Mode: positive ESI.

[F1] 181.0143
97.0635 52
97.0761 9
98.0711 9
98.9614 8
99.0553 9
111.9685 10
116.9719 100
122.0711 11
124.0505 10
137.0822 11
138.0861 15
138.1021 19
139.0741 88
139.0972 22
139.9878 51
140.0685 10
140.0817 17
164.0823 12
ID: Probably not a sample metabolite as such: nickel adduct ion, NiC6H9N3+. Retention 9.3 min.

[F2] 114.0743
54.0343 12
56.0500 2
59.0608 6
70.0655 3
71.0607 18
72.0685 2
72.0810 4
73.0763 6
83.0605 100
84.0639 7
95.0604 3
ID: The ion is C5H9N2O+. What was isolated is the M+1 isotope of that ion. Retention 9.2 min.

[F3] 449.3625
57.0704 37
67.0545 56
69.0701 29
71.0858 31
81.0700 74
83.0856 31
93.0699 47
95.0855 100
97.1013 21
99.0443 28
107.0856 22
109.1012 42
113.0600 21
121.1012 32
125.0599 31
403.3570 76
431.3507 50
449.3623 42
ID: Tentative composition C28H49O4+. This scan alone may not settle the call. Retention 8.9 min.
Assigned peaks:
  57.0704 C4H9+
  67.0545 C5H7+
  69.0701 C5H9+
  71.0858 C5H11+
  81.0700 C6H9+
  83.0856 C6H11+
  93.0699 C7H9+
  95.0855 C7H11+
  97.1013 C7H13+
  99.0443 C5H7O2+
  107.0856 C8H11+
  109.1012 C8H13+
  113.0600 C6H9O2+
  121.1012 C9H13+
  125.0599 C7H9O2+
  403.3570 C27H47O2+
  431.3507 C28H47O3+
  449.3623 C28H49O4+ (precursor)

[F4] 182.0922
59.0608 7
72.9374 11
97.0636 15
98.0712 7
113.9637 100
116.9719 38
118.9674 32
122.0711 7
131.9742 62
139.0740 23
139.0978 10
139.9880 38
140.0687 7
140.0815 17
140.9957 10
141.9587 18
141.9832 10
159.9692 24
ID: Tentative composition C8H12N3O2+. The call may need more than this one scan. Much of the strong signal is not assigned to this ion. Retention 9.3 min.

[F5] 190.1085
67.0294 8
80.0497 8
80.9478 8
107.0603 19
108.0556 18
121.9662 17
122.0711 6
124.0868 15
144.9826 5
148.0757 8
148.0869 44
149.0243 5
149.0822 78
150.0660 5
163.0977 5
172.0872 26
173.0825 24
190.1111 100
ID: Losses from the precursor: NH3 to 173.0825. By mass alone: 122.0711 C6H8N3+, 107.0603 C6H7N2+, 67.0294 C3H3N2+. Retention 9.1 min.

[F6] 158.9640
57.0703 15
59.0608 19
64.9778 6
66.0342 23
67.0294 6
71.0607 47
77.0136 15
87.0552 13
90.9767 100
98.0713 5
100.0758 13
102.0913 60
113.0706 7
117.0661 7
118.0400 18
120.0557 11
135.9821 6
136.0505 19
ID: No annotation. Retention 9.3 min.

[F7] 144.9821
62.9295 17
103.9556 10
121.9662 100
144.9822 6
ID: Reads as inorganic or metal-containing ion. Retention 9.3 min.

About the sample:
Sample origin: Homo sapiens
Acquired on: Q Exactive
Dose: 20 mg feces
Method: C18 RP-UHPLC Q Exactive positive
Material: feces
Data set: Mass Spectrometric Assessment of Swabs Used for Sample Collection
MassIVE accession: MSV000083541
